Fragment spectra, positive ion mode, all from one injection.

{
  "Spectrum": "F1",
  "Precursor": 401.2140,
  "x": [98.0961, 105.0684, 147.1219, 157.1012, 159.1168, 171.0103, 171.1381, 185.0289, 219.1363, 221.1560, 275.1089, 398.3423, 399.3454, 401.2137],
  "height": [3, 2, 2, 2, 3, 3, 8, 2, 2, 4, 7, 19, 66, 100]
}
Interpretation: Composition C18H34NaO8+; not identified further. A better scan would help confirm this. Observed at 203 s.

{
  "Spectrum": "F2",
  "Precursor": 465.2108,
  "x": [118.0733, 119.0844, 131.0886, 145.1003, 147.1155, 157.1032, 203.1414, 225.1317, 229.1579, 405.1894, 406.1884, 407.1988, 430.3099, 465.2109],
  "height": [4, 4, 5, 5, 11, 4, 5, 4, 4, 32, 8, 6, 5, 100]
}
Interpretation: Ion formula probably C24H33O9+. A better scan would help confirm this. (p = 0.81). Observed at 193 s.
Fragment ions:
- 119.0844 C9H11+
- 145.1003 C11H13+
- 147.1155 C11H15+
- 203.1414 C14H19O+
- 225.1317 C9H21O6+
- 229.1579 C16H21O+
- 405.1894 C22H29O7+
- 465.2109 precursor

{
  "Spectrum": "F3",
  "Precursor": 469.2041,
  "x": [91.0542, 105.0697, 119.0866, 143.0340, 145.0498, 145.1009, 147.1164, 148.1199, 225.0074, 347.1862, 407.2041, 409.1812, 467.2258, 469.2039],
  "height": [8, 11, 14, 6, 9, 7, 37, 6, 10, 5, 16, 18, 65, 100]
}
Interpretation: C21H34NaO10+; most likely C21H34O10 as [M+Na]+. No structure assigned. Another ion of the same compound would help confirm this. (p = 0.84). Observed at 196 s.
Fragment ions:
- 91.0542 C7H7+
- 105.0697 C8H9+
- 143.0340 C6H7O4+
- 145.0498 C6H9O4+
- 145.1009 C11H13+
- 147.1164 C11H15+
- 347.1862 C20H27O5+
- 407.2041 C20H32NaO7+
- 409.1812 C19H30NaO8+
- 469.2039 precursor

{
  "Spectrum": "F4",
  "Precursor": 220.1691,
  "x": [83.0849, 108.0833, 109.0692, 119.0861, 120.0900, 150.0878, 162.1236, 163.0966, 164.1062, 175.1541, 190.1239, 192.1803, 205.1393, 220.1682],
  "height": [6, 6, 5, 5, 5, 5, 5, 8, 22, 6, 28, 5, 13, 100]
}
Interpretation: C14H22NO+; most likely C14H21NO as [M+H]+. No structure assigned. Observed at 195 s.

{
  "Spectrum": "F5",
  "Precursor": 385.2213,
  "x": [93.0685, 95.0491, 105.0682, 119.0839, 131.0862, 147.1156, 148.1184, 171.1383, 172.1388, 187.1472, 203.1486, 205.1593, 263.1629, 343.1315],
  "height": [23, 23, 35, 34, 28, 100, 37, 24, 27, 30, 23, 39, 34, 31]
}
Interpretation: Ion formula probably C20H33O7+. A better scan would help confirm this. Observed at 198 s.

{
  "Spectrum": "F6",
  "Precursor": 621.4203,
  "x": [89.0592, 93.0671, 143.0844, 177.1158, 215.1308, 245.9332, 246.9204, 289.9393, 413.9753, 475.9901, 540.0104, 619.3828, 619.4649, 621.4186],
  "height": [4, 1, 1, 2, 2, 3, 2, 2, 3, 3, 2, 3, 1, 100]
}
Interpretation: Ion formula probably C30H62NaO11+. Another ion of the same compound would help confirm this. Observed at 193 s.

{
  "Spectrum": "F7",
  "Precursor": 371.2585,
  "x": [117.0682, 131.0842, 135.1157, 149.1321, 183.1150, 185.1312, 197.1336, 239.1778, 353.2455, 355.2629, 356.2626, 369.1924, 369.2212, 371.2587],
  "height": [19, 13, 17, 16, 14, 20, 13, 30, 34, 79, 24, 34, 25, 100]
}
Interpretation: Ion formula probably C24H35O3+. A better scan would help confirm this. Observed at 194 s.

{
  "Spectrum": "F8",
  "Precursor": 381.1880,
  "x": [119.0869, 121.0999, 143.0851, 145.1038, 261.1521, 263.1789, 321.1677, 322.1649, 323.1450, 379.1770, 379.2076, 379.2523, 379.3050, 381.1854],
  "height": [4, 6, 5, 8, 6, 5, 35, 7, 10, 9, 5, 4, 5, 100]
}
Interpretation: Ion formula probably C18H30NaO7+. (p = 0.79). Observed at 193 s.
Fragment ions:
- 121.0999 C9H13+
- 143.0851 C11H11+
- 323.1450 C15H24NaO6+
- 381.1854 precursor
Candidates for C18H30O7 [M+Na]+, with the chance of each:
- Methyl 7alpha-acetoxydeacetylbotryoloate, COC(=O)C1C(C)CC(O)C2C(C)(C)C(OC(C)=O)C(C)(CO)C12O, p=0.14
- other, p=0.86

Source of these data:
Organism: Homo sapiens
Mass spectrometer: maXis
Extract: 90% ethanol
Material: feces (swab extract)
Study: AMG 500 09202016
